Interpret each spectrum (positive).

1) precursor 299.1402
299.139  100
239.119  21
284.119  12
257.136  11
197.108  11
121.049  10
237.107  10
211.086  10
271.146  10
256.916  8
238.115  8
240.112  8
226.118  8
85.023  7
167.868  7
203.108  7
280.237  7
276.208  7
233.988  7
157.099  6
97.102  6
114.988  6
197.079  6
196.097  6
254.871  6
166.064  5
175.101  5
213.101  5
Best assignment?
Tentative composition C17H19N2O3+. This scan alone may not settle the call. RT 677 s.

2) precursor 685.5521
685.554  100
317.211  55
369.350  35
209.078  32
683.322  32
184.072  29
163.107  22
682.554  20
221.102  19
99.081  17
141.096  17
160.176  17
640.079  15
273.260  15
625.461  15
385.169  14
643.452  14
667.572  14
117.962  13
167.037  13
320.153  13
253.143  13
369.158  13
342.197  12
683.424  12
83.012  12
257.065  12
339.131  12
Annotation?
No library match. No confident formula. Small ions: 163.107 C6H15N2O3+, 99.081 C6H11O+. RT 860 s.

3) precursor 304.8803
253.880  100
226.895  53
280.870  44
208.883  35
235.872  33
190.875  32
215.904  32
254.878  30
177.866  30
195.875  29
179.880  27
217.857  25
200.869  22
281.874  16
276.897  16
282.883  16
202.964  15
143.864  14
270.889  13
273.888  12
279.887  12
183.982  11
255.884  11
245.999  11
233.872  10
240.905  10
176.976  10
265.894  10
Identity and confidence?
Reads as inorganic or metal-containing ion. RT 901 s.

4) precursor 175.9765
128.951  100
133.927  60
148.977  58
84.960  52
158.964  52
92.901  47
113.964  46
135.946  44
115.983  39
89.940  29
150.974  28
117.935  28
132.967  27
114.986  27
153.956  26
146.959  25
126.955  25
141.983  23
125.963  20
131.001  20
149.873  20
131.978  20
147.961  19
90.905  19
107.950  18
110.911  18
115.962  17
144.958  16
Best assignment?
Reads as inorganic or metal-containing ion. RT 900 s.

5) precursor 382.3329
118.086  100 C5H12NO2+
119.090  21
382.333  17 C23H44NO3+ (precursor)
364.318  12
181.144  11
209.085  11
176.148  10
155.034  9
323.052  9
182.063  8
211.138  8
380.360  8
114.011  8
330.699  8
120.090  8
197.078  8
141.085  8
197.018  8
165.053  7
98.962  7
303.801  7
137.119  7
265.257  7
336.335  7
380.226  7
192.027  7
249.111  7
253.141  7
Annotation?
Tentative composition C23H44NO3+. RT 622 s.

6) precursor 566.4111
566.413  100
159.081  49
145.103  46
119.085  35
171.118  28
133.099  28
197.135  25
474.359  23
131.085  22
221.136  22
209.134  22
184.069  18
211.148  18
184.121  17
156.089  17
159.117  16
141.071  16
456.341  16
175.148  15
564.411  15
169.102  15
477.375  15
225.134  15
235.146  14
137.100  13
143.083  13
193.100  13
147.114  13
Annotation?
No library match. No confident formula. Small ions: 169.102 C13H13+, 159.117 C12H15+, 119.085 C9H11+. RT 708 s.

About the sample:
Organism: Homo sapiens
Acquired on: maXis 4G
Preparation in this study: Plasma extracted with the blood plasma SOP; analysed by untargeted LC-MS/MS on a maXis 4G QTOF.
Material: blood plasma
Clinical group: healthy
Dataset: Nobel twin study blood plasma
MassIVE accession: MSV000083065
